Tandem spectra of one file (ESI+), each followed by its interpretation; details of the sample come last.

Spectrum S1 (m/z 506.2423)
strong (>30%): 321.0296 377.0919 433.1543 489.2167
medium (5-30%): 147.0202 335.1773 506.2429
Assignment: Ion C23H42NO7P2+, likely [M+NH4]+ of C23H38O7P2; structure open. Estimated probability 0.81. Elutes at 128 s.
Possible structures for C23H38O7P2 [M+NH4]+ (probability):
CC(C)(C)c1cc(C(C)(C)C)c(OP2OCC3(CO2)COP(=O)(O)OC3)c(C(C)(C)C)c1 (in silico) (0.18)
none of these (0.82)
Assigned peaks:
506.2429: precursor
489.2167: C23H39O7P2+ loss of NH3
433.1543: C19H31O7P2+ loss of C4H11N
377.0919: C15H23O7P2+
335.1773: C19H28O3P+
321.0296: C11H15O7P2+
147.0202: C5H8O3P+

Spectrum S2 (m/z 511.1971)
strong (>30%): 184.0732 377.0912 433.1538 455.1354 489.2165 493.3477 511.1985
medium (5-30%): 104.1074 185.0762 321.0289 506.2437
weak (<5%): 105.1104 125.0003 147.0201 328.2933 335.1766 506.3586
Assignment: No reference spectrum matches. Formula: undetermined. Precursor loses C4H8 to 455.1354. By mass alone: 104.1074 C5H14NO+. Elutes at 128 s.

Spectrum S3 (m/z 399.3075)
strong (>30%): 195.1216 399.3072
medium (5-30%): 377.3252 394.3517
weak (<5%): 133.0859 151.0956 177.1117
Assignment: Ion C21H44NaO5+, likely [M+Na]+ of C21H44O5; structure open. Likely class: Organooxygen compounds. Another ion of the same compound would help confirm this. Estimated probability 0.88. Elutes at 133 s.
Assigned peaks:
399.3072: precursor
195.1216: C8H19O5+

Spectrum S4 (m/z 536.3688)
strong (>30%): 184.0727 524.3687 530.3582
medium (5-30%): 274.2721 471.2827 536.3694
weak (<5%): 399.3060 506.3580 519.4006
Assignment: Ion formula probably C27H55NO7P+. Likely class: Glycerophospholipids. Estimated probability 0.64. Elutes at 133 s.
Assigned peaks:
536.3694: precursor
506.3580: C26H53NO6P+ loss of CH2O
274.2721: C16H36NO2+
184.0727: C5H15NO4P+

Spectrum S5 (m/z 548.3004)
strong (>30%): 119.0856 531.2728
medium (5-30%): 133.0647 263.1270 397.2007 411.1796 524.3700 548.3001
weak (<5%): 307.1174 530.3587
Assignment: Ion C33H42NO6+, likely [M+NH4]+ of C33H38O6; structure open. Estimated probability 0.90. Elutes at 133 s.
Assigned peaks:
548.3001: precursor
531.2728: C33H39O6+ loss of NH3
411.1796: C24H27O6+
397.2007: C24H29O5+
263.1270: C15H19O4+
133.0647: C9H9O+
119.0856: C9H11+

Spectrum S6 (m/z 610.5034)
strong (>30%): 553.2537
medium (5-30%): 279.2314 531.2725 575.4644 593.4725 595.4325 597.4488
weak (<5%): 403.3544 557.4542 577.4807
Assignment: Ion formula probably C36H68NO6+. Much of the strong signal is not assigned to this ion. Elutes at 134 s.

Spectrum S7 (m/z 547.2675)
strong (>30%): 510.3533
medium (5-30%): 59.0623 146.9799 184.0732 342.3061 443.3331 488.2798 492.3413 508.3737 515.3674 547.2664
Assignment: Ion formula probably C25H45N2O7P2+. Another ion of the same compound would help confirm this. Much of the strong signal is not assigned to this ion. Elutes at 136 s.

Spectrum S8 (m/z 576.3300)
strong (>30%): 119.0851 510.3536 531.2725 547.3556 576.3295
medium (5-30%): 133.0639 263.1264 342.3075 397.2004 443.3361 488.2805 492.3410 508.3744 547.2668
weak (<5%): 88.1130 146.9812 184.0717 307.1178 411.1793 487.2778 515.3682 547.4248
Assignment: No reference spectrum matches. Formula: undetermined. Precursor loses C2H7N to 531.2725. By mass alone: 119.0851 C9H11+. Elutes at 136 s.

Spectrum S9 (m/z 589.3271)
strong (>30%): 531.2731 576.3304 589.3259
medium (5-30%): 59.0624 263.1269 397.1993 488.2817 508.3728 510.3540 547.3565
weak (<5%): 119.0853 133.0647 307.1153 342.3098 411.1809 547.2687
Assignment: Ion formula probably C35H45N2O6+. Another ion of the same compound would help confirm this. Elutes at 136 s.

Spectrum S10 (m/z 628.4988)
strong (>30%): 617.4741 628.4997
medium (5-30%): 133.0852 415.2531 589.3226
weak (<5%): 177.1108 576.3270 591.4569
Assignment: Composition C32H70NO10+; not identified further. A better scan would help confirm this. Elutes at 137 s.

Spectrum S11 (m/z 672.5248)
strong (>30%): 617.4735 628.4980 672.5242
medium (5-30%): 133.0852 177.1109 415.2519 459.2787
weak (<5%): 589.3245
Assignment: Ion formula probably C34H74NO11+. A better scan would help confirm this. Elutes at 137 s.

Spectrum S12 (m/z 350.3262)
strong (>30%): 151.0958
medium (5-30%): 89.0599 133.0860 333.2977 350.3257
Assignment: Tentatively 2-[2-(2-tridecoxyethoxy)ethoxy]ethanol, CCCCCCCCCCCCCOCCOCCOCCO or a related isomer (C19H40O4, [M+NH4]+). Likely class: Organooxygen compounds. Estimated probability 0.51. Elutes at 138 s.
Possible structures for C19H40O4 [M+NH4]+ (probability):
2-[2-(2-tridecoxyethoxy)ethoxy]ethanol, CCCCCCCCCCCCCOCCOCCOCCO (0.51)
none of these (0.49)
Assigned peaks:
350.3257: precursor
333.2977: C19H41O4+ loss of NH3
151.0958: C6H15O4+

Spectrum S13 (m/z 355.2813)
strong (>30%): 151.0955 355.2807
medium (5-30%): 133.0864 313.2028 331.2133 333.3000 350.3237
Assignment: Ion formula probably C19H40NaO4+. Estimated probability 0.64. Elutes at 138 s.
Possible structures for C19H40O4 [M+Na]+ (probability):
2-[2-(2-tridecoxyethoxy)ethoxy]ethanol, CCCCCCCCCCCCCOCCOCCOCCO (0.50)
none of these (0.50)
Assigned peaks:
355.2807: precursor
151.0955: C6H15O4+

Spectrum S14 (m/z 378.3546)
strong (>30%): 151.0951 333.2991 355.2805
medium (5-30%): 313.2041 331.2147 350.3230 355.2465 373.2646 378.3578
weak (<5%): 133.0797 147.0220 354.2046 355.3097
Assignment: Ion formula probably C21H48NO4+. A better scan would help confirm this. Elutes at 138 s.

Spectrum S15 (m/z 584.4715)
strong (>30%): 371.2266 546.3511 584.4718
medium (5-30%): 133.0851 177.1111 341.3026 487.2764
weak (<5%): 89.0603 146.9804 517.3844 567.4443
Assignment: Composition C30H66NO9+; not identified further. Elutes at 139 s.

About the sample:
This injection: run type: pooled QC
Dataset: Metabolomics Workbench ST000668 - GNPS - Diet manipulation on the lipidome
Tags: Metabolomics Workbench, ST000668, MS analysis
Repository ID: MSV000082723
